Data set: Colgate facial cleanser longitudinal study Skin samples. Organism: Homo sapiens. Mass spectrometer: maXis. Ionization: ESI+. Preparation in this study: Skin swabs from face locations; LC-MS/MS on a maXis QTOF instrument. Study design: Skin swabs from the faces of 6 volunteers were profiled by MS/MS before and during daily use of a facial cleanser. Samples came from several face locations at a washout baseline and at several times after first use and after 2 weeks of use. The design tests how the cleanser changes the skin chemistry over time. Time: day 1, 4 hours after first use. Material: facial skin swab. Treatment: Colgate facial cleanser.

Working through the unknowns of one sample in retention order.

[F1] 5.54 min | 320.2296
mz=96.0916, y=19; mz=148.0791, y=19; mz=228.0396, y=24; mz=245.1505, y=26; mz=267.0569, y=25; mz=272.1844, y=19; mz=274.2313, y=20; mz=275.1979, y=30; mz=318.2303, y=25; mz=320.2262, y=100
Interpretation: Tentative composition C20H31O3+. The selected precursor is its M+1 isotope peak.

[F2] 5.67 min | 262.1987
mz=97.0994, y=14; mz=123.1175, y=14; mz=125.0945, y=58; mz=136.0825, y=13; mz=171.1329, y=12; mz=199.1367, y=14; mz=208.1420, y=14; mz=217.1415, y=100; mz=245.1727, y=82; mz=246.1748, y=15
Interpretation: Tentative composition C13H28NO4+. This ion alone may not settle the call.

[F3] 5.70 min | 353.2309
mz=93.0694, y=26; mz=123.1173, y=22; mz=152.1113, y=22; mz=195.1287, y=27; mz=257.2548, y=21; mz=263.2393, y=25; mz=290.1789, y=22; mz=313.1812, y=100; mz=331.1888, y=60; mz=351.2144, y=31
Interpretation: By mass alone: 123.1173 C9H15+, 93.0694 C7H9+.

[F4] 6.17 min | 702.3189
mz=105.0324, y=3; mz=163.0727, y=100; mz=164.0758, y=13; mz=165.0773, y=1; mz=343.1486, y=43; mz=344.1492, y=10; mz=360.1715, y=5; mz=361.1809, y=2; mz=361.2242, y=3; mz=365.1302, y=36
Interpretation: Tentative formulas, best first: C31H54NNaO13P+ (score 0.45, explains 100%).

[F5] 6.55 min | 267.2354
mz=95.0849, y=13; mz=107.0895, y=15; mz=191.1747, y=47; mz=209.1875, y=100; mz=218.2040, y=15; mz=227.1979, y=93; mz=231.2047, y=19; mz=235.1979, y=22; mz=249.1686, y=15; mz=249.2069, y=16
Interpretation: No annotation.

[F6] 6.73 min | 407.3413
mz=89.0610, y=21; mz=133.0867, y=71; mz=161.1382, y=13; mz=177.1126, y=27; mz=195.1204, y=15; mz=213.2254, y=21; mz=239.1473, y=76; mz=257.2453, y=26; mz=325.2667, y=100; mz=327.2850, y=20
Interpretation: By mass alone: 161.1382 C6H17N4O+.

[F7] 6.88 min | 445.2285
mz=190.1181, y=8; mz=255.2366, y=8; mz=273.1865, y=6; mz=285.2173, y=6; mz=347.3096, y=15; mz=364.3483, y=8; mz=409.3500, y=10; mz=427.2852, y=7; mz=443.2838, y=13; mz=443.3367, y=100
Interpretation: No confident match or formula.

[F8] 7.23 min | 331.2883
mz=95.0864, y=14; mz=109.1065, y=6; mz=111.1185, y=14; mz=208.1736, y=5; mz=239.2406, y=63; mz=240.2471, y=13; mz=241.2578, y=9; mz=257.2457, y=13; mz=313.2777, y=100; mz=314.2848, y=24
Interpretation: Losses from the precursor: H2O to 313.2777. By mass alone: 95.0864 C7H11+.

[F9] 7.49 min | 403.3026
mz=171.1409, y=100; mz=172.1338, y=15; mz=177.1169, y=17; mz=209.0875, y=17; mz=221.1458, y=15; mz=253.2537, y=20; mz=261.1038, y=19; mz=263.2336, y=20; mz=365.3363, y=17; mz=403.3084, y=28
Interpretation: Tentative composition C22H43O6+. This scan alone may not settle the call. Much of the strong signal is not assigned to this ion.

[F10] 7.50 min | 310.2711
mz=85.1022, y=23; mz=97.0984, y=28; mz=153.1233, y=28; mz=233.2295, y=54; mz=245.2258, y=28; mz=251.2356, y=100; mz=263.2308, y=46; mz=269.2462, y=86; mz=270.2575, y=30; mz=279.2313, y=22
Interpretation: Tentative composition C19H36NO2+. This scan alone may not settle the call.

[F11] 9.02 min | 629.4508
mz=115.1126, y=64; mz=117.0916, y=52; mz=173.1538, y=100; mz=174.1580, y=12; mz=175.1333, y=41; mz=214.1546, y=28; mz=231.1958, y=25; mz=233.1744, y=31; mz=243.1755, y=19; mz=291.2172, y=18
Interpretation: By mass alone: 117.0916 C6H13O2+, 115.1126 C7H15O+.

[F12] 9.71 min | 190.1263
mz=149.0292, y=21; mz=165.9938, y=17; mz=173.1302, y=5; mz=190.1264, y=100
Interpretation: Tentative composition C9H20NOS+.
